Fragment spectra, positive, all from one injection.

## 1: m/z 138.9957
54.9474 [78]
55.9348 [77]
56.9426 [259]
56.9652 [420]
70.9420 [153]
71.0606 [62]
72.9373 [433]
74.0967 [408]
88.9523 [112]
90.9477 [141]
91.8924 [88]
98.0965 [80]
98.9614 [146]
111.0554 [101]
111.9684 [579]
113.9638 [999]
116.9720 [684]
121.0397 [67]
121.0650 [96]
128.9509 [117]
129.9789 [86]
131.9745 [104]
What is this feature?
Likely inorganic or metal-containing ion. Confidence 0.80. Retention 4.4 min.

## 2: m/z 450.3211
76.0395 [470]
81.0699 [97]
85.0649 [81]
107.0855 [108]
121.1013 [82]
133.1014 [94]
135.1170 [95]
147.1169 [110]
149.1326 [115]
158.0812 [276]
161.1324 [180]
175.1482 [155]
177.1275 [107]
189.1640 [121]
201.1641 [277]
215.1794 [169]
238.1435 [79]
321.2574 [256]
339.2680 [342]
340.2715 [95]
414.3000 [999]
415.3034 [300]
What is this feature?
Likely glycodeoxycholic acid, CC(CCC(=O)NCC(=O)O)C1CCC2C3CCC4CC(O)CCC4(C)C3CC(O)C12C or a close isomer (C26H43NO5, [M+H]+). Class: Steroids and steroid derivatives. A better scan would help confirm this. Confidence 0.79. Retention 4.4 min.
Fragment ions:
- 414.3000 C26H40NO3+ (loss of 2 H2O)
- 339.2680 C24H35O+ (loss of C2H9NO4)
- 321.2574 C24H33+ (loss of C2H11NO5)
- 238.1435 C13H20NO3+
- 215.1794 C16H23+
- 201.1641 C15H21+
- 189.1640 C14H21+
- 177.1275 C12H17O+
- 175.1482 C13H19+
- 161.1324 C12H17+
- 158.0812 C7H12NO3+
- 149.1326 C11H17+
- 147.1169 C11H15+
- 135.1170 C10H15+
- 133.1014 C10H13+
- 121.1013 C9H13+
- 107.0855 C8H11+
- 85.0649 C5H9O+
- 81.0699 C6H9+
- 76.0395 C2H6NO2+
Possible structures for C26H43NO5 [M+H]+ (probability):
- glycodeoxycholic acid, CC(CCC(=O)NCC(=O)O)C1CCC2C3CCC4CC(O)CCC4(C)C3CC(O)C12C: 0.25
- something else: 0.75

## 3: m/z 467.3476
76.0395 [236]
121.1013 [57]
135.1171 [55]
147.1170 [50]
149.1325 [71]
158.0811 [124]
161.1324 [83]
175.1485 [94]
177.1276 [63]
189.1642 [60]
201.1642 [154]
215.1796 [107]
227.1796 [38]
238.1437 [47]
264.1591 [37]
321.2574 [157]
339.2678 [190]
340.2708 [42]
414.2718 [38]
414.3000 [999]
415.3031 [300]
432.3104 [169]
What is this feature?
Likely Glycoursodeoxycholic acid, CC(CCC(=O)NCC(=O)O)C1CCC2C3C(O)CC4CC(O)CCC4(C)C3CCC12C or a close isomer (C26H43NO5, [M+NH4]+). Class: Steroids and steroid derivatives. Confidence 0.83. Retention 4.4 min.
Fragment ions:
- 432.3104 C26H42NO4+ (loss of H2O + NH3)
- 414.3000 C26H40NO3+ (loss of 2 H2O + NH3)
- 339.2678 C24H35O+ (loss of C2H12N2O4)
- 321.2574 C24H33+ (loss of C2H14N2O5)
- 238.1437 C13H20NO3+
- 215.1796 C16H23+
- 201.1642 C15H21+
- 189.1642 C14H21+
- 177.1276 C12H17O+
- 175.1485 C13H19+
- 161.1324 C12H17+
- 158.0811 C7H12NO3+
- 149.1325 C11H17+
- 147.1170 C11H15+
- 135.1171 C10H15+
- 121.1013 C9H13+
- 76.0395 C2H6NO2+

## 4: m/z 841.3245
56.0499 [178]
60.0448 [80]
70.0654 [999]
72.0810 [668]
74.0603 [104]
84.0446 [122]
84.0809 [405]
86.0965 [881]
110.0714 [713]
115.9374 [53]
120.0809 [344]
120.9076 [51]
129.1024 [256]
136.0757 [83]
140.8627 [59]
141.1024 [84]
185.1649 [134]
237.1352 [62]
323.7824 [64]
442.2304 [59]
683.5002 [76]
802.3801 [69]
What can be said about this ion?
Low-mass fragments fit 141.1024 C7H13N2O+, 136.0757 C8H10NO+, 129.1024 C6H13N2O+, 120.0809 C8H10N+, 110.0714 C5H8N3+, 86.0965 C5H12N+, 84.0809 C5H10N+, 84.0446 C4H6NO+, 74.0603 C3H8NO+, 72.0810 C4H10N+, 70.0654 C4H8N+, 60.0448 C2H6NO+, 56.0499 C3H6N+. Retention 4.4 min.

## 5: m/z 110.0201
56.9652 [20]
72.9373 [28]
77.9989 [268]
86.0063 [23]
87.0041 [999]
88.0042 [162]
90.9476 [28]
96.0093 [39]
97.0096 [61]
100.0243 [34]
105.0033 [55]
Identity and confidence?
Reads as magnesium adduct ion (MgC2H4N3O+). Confidence 0.91. Retention 4.4 min.

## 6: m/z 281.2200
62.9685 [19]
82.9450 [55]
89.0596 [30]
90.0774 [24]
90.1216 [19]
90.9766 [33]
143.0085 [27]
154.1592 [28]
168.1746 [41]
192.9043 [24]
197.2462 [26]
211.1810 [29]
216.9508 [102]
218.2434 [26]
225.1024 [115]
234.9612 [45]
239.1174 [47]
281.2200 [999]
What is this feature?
Low-mass fragments fit 168.1746 C11H22N+, 154.1592 C10H20N+, 89.0596 C4H9O2+. Retention 4.4 min.

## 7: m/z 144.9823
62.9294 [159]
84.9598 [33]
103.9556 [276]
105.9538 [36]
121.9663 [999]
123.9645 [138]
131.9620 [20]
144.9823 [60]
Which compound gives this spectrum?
Likely inorganic or metal-containing ion. Confidence 0.80. Retention 4.4 min.

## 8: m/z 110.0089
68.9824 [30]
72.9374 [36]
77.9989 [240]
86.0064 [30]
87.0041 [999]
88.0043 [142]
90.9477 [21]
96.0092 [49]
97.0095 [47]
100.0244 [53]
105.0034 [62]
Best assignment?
Reads as magnesium adduct ion (MgC3H4NO2+). Confidence 0.94. Retention 4.4 min.

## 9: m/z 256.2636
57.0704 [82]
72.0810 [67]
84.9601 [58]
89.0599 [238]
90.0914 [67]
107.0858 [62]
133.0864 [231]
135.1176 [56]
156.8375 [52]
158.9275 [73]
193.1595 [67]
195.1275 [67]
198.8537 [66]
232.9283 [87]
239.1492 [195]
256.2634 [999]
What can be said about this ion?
Best ion formula, uncertain: C16H34NO+. The call may need more than this one scan. Retention 4.4 min.

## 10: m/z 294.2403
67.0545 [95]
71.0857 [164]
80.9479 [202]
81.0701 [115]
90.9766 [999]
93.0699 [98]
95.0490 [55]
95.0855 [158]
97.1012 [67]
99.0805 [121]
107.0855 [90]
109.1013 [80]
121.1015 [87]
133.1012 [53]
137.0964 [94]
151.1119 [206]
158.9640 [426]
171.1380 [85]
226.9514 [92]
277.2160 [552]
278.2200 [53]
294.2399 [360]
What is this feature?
The ion is C16H33NNaO2+. This ion alone may not settle the call. Retention 4.4 min.

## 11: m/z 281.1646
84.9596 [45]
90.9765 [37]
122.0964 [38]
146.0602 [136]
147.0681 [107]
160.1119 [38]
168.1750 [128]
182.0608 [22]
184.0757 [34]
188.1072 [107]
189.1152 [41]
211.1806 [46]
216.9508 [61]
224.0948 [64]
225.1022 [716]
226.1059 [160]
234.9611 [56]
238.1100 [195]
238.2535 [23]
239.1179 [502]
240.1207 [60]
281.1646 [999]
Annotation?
Best ion formula, uncertain: C18H21N2O+. Confidence 0.73. Retention 4.5 min.
Fragment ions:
- 281.1646 C18H21N2O+ (precursor)
- 239.1179 C15H15N2O+ (loss of C3H6)
- 238.1100 C15H14N2O+•
- 225.1022 C14H13N2O+ (loss of C4H8)
- 188.1072 C12H14NO+ (loss of C6H7N)
- 184.0757 C12H10NO+ (loss of C6H11N)
- 160.1119 C11H14N+ (loss of C7H7NO)
- 147.0681 C9H9NO+•
- 146.0602 C9H8NO+ (loss of C9H13N)
- 122.0964 C8H12N+ (loss of C10H9NO)

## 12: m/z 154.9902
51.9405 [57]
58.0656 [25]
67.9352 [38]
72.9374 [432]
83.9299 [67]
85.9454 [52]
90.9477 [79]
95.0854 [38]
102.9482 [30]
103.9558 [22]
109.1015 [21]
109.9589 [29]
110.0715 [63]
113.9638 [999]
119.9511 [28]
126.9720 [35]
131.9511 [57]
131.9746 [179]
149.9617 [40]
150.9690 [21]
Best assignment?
Likely inorganic or metal-containing ion. Confidence 0.80. Retention 4.5 min.

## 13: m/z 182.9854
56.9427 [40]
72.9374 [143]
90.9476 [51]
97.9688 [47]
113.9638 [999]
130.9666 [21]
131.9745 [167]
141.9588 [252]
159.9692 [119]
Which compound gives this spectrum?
Likely inorganic or metal-containing ion. Confidence 0.80. Retention 4.5 min.

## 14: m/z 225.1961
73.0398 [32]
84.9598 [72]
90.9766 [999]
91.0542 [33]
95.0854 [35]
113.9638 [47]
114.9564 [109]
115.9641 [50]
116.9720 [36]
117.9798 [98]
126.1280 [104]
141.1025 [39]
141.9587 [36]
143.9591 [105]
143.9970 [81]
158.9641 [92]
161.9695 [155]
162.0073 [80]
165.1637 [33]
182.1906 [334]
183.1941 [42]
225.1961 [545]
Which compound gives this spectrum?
Best ion formula, uncertain: C13H25N2O+. The call may need more than this one scan. Much of the strong signal is not assigned to this ion. Retention 4.5 min.

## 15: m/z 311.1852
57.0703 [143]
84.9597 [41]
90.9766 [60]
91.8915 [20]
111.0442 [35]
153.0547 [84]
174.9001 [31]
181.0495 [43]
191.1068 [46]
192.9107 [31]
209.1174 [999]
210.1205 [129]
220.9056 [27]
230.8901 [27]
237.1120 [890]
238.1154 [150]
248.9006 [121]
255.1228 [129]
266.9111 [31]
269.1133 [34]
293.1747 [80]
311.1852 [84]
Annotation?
C17H27O5+; most likely C17H26O5 as [M+H]+. No structure assigned. Confidence 0.80. Retention 4.5 min.
Fragment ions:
- 311.1852 C17H27O5+ (precursor)
- 293.1747 C17H25O4+ (loss of H2O)
- 255.1228 C13H19O5+ (loss of C4H8)
- 237.1120 C13H17O4+ (loss of C4H10O)
- 209.1174 C12H17O3+ (loss of C5H10O2)
- 191.1068 C12H15O2+ (loss of C5H12O3)
- 181.0495 C9H9O4+ (loss of C8H18O)
- 153.0547 C8H9O3+ (loss of C9H18O2)
- 57.0703 C4H9+

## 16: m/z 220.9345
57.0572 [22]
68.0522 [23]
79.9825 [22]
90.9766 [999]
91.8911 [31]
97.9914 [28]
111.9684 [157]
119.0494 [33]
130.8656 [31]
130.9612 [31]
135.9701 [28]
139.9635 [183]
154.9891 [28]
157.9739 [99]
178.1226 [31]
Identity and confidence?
Likely inorganic or metal-containing ion. Confidence 0.80. Retention 4.6 min.

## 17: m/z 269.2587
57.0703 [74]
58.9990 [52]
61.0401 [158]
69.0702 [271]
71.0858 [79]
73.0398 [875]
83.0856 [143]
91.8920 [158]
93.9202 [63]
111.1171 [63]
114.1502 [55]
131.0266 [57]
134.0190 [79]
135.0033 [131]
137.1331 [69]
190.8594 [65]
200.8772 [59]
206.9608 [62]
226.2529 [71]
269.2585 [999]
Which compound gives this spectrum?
C16H33N2O+; most likely C16H32N2O as [M+H]+. No structure assigned. Confidence 0.78. Retention 4.6 min.
Fragment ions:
- 269.2585 C16H33N2O+ (precursor)
- 226.2529 C15H32N+ (loss of HNCO)
- 137.1331 C10H17+ (loss of C6H16N2O)
- 111.1171 C8H15+ (loss of C8H18N2O)
- 83.0856 C6H11+ (loss of C10H22N2O)
- 73.0398 C2H5N2O+ (loss of C14H28)
- 71.0858 C5H11+ (loss of C11H22N2O)
- 69.0702 C5H9+
- 57.0703 C4H9+

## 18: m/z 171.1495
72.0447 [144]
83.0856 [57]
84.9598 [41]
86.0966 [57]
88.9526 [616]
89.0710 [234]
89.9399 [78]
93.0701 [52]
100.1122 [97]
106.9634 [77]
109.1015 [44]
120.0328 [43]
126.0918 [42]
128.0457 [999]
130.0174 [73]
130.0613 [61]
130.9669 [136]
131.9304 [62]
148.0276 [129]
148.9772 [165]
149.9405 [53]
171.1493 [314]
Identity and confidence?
Best ion formula, uncertain: C9H19N2O+. The call may need more than this one scan. Much of the strong signal is not assigned to this ion. Retention 4.6 min.

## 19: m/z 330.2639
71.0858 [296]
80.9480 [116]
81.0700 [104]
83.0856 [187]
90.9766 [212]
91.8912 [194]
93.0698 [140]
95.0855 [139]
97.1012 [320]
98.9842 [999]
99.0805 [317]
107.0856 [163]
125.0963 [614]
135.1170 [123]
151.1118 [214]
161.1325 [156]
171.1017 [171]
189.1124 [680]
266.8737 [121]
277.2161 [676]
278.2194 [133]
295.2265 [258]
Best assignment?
C18H36NO4+; most likely C18H32O4 as [M+NH4]+. No structure assigned. Confidence 0.94. Retention 4.6 min.
Fragment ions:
- 295.2265 C18H31O3+ (loss of H2O + NH3)
- 277.2161 C18H29O2+ (loss of 2 H2O + NH3)
- 189.1124 C9H17O4+ (loss of C9H19N)
- 171.1017 C9H15O3+ (loss of C9H21NO)
- 161.1325 C12H17+ (loss of C6H19NO4)
- 151.1118 C10H15O+ (loss of C8H21NO3)
- 135.1170 C10H15+ (loss of C8H21NO4)
- 125.0963 C8H13O+
- 107.0856 C8H11+
- 99.0805 C6H11O+
- 97.1012 C7H13+
- 95.0855 C7H11+
- 93.0698 C7H9+
- 83.0856 C6H11+
- 81.0700 C6H9+
- 71.0858 C5H11+

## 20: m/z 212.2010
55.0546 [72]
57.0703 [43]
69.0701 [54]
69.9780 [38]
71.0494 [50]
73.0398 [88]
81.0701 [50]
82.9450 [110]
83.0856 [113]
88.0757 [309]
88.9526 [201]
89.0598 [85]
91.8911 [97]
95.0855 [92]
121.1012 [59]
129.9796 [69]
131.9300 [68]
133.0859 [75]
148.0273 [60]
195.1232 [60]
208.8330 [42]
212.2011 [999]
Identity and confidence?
The ion is C13H26NO+. A better scan would help confirm this. Retention 4.7 min.

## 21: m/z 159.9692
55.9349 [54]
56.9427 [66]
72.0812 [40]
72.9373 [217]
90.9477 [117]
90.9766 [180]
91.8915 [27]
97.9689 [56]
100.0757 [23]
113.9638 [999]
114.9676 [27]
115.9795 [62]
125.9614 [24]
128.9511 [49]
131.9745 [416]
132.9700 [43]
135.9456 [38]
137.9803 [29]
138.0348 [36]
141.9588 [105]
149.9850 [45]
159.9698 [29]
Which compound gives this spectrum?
Likely inorganic or metal-containing ion. Confidence 0.80. Retention 4.7 min.

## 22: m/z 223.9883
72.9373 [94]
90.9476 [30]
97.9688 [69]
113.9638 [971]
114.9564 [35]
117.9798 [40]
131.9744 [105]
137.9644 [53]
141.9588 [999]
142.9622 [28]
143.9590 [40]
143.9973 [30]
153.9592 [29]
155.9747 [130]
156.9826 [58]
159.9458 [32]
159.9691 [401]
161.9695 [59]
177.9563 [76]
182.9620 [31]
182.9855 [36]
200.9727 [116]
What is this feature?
Likely inorganic or metal-containing ion. Confidence 0.80. Retention 4.7 min.

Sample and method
Organism or sample type: Homo sapiens
Instrument: Q Exactive
Study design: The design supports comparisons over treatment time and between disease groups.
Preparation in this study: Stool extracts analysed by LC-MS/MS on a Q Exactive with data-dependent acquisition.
Time: week 2
Clinical group: inflammatory bowel disease
Material: feces
Project: Untargeted Metabolomics Samples UCSD
Accession: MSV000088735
